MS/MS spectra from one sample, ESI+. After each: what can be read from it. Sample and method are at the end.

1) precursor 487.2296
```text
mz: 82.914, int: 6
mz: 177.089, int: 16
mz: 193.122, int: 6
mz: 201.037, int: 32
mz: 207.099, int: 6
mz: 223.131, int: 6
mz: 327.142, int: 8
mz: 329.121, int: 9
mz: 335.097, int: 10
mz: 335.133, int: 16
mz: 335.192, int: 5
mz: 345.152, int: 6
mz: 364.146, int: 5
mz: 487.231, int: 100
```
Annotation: Tentative composition C25H36NaO8+. It comes off at 410 s.
Peaks: 177.089 C9H14NaO2+; 193.122 C12H17O2+; 201.037 C6H10NaO6+; 207.099 C10H16NaO3+; 223.131 C11H20NaO3+; 327.142 C14H24NaO7+; 329.121 C13H22NaO8+; 345.152 C14H26NaO8+; 487.231 C25H36NaO8+ (precursor)

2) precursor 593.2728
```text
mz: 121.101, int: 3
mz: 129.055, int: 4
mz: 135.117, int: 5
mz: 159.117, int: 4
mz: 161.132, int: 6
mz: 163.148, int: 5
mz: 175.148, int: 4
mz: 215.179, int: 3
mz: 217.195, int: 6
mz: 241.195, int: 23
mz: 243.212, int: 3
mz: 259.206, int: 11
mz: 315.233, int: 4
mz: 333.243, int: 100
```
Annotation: Likely the lipid LPI 18:4 (C27H45O12P, [M+H]+). It comes off at 412 s.
Peaks: 129.055 C6H9O3+; 135.117 C10H15+; 161.132 C12H17+; 163.148 C12H19+; 217.195 C16H25+; 241.195 C18H25+; 259.206 C18H27O+; 333.243 C21H33O3+

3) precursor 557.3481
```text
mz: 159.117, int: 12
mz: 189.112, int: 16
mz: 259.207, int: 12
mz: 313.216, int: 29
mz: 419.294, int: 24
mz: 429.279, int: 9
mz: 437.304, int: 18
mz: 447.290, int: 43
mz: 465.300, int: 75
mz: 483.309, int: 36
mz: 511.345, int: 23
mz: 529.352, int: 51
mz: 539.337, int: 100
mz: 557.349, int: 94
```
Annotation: Tentative composition C33H49O7+. It comes off at 432 s.
Peaks: 159.117 C12H15+; 189.112 C9H17O4+; 259.207 C18H27O+; 313.216 C21H29O2+; 419.294 C29H39O2+; 429.279 C30H37O2+; 437.304 C29H41O3+; 447.290 C30H39O3+; 465.300 C30H41O4+; 483.309 C30H43O5+; 529.352 C32H49O6+; 539.337 C33H47O6+; 557.349 C33H49O7+ (precursor)

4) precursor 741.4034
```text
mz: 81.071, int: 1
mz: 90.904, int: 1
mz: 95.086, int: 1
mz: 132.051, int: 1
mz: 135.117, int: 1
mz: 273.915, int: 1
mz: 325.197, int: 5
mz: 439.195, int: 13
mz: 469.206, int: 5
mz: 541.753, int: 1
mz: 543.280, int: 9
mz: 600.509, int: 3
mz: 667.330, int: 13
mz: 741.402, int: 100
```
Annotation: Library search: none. Tentative formulas, best first: C36H62NaO14+, score 0.37. By mass alone: 135.117 C10H15+, 95.086 C7H11+, 81.071 C6H9+. It comes off at 454 s.

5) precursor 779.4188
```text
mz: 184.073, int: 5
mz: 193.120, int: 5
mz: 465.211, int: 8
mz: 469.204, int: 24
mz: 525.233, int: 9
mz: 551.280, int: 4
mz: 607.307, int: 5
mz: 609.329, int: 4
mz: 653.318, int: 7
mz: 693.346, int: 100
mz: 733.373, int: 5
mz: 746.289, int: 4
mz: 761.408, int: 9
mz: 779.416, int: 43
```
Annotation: Likely formula C39H64O14 ([M+Na]+, ion C39H64NaO14+). It comes off at 455 s.
Peaks: 193.120 C10H18NaO2+; 469.204 C21H34NaO10+; 607.307 C30H48NaO11+; 609.329 C32H49O11+; 761.408 C39H62NaO13+; 779.416 C39H64NaO14+ (precursor)

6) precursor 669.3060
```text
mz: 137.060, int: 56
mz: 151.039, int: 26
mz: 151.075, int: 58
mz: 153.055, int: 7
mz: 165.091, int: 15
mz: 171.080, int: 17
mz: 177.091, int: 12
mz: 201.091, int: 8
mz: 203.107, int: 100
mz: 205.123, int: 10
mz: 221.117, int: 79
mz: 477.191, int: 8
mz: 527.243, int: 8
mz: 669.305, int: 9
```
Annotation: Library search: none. Tentative formulas, best first: C40H45O9+, score 0.44. It comes off at 469 s.

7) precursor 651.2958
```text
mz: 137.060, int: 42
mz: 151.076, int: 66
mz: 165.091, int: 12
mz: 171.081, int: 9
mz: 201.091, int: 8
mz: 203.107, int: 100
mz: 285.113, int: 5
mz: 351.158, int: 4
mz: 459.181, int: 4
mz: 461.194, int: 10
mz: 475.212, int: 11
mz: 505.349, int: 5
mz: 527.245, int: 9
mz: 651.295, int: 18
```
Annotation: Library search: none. Tentative formulas, best first: C40H43O8+, score 0.41. It comes off at 469 s.

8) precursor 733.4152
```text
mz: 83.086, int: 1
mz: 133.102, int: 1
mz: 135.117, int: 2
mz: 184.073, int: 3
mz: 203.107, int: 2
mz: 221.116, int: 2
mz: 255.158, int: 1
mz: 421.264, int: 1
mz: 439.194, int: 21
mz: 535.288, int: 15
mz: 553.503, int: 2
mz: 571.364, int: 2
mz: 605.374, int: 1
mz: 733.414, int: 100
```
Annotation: Tentative composition C40H61O12+. A better scan would help confirm this. It comes off at 470 s.
Peaks: 83.086 C6H11+; 133.102 C10H13+; 135.117 C10H15+; 184.073 C9H12O4+•; 203.107 C13H15O2+; 221.116 C13H17O3+; 439.194 C22H31O9+; 535.288 C29H43O9+; 571.364 C34H51O7+; 733.414 C40H61O12+ (precursor)

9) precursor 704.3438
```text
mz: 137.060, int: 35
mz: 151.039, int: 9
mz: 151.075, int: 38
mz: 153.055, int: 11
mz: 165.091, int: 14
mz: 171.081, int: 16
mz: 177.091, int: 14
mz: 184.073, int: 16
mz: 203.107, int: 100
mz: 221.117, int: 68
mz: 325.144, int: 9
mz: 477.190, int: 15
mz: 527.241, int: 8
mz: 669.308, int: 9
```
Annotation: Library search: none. Tentative formulas, best first: C40H50NO10+, score 0.40. It comes off at 471 s.

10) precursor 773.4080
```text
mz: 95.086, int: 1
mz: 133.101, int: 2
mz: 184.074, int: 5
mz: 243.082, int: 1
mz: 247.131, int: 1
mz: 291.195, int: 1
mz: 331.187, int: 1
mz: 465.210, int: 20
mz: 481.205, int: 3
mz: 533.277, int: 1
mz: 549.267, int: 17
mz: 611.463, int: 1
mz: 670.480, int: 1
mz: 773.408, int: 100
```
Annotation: Tentative composition C40H62NaO13+. It comes off at 471 s.
Peaks: 95.086 C7H11+; 133.101 C10H13+; 184.074 C9H12O4+•; 247.131 C13H20NaO3+; 291.195 C18H27O3+; 331.187 C18H28NaO4+; 465.210 C22H34NaO9+; 533.277 C29H41O9+; 549.267 C27H42NaO10+; 773.408 C40H62NaO13+ (precursor)

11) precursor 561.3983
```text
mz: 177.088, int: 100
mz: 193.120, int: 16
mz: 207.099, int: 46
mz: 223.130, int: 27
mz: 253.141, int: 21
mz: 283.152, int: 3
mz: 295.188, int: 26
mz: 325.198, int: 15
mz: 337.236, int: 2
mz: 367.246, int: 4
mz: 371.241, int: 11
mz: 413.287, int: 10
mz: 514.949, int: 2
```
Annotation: Tentative composition C28H58NaO9+. This ion alone may not settle the call. It comes off at 475 s.
Peaks: 371.241 C18H36NaO6+; 413.287 C21H42NaO6+

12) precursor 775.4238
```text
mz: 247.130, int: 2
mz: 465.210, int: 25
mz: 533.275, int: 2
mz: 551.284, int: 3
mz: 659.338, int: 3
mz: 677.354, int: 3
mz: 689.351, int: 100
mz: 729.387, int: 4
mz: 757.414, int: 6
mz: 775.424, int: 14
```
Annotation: Likely formula C40H64O13 ([M+Na]+, ion C40H64NaO13+). It comes off at 477 s.
Peaks: 465.210 C22H34NaO9+; 757.414 C40H62NaO12+; 775.424 C40H64NaO13+ (precursor)

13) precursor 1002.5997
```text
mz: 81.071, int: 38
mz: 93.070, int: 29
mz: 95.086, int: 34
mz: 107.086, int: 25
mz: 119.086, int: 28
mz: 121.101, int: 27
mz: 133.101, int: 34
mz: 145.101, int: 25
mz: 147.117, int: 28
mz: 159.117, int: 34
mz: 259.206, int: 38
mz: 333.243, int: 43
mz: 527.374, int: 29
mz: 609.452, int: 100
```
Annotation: Tentative composition C51H88NO18+. It comes off at 480 s.
Peaks: 81.071 C6H9+; 93.070 C7H9+; 95.086 C7H11+; 107.086 C8H11+; 119.086 C9H11+; 121.101 C9H13+; 133.101 C10H13+; 145.101 C11H13+; 147.117 C11H15+; 159.117 C12H15+; 259.206 C18H27O+; 333.243 C21H33O3+; 609.452 C39H61O5+

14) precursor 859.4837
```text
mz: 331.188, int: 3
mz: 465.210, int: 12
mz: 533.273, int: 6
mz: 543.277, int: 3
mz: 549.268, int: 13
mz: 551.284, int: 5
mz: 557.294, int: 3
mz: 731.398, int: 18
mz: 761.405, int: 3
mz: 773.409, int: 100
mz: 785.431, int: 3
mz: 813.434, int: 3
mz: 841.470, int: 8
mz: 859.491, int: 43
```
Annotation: Tentative composition C45H72NaO14+. A better scan would help confirm this. It comes off at 490 s.
Peaks: 841.470 C45H70NaO13+; 859.491 C45H72NaO14+ (precursor)

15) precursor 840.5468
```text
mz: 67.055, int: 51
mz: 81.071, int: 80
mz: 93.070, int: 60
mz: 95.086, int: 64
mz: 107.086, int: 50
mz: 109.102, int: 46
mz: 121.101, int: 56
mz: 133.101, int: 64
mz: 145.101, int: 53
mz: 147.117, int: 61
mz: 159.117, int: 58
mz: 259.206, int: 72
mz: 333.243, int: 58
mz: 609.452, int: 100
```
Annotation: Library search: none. No confident formula. By mass alone: 159.117 C12H15+, 147.117 C11H15+, 145.101 C11H13+, 133.101 C10H13+, 121.101 C9H13+, 109.102 C8H13+, 107.086 C8H11+, 95.086 C7H11+, 93.070 C7H9+, 81.071 C6H9+, 67.055 C5H7+. It comes off at 502 s.

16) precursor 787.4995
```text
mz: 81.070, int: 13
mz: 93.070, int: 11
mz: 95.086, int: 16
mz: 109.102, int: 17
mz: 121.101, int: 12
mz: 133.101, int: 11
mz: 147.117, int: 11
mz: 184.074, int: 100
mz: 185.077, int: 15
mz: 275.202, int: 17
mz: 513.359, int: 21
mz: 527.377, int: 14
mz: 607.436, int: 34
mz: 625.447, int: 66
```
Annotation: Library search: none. No confident formula. Precursor loses C6H10O5 to 625.447, C6H12O6 to 607.436. By mass alone: 147.117 C11H15+, 133.101 C10H13+, 121.101 C9H13+, 109.102 C8H13+, 95.086 C7H11+, 93.070 C7H9+, 81.070 C6H9+. It comes off at 503 s.

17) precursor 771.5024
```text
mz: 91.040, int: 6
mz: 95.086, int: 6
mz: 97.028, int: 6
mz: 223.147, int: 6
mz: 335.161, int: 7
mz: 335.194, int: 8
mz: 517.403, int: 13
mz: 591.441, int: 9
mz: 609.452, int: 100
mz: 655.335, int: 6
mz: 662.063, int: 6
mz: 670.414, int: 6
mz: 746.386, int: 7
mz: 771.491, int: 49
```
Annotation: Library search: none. No confident formula. Precursor loses C6H10O5 to 609.452. By mass alone: 95.086 C7H11+, 91.040 C3H7O3+. It comes off at 508 s.

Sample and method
Sample origin: Quercus rubra
MS platform: Orbitrap Fusion
Setting: botanical garden, adult live plants
Material: leaf
Study: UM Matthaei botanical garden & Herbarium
Tags: Plant peptides
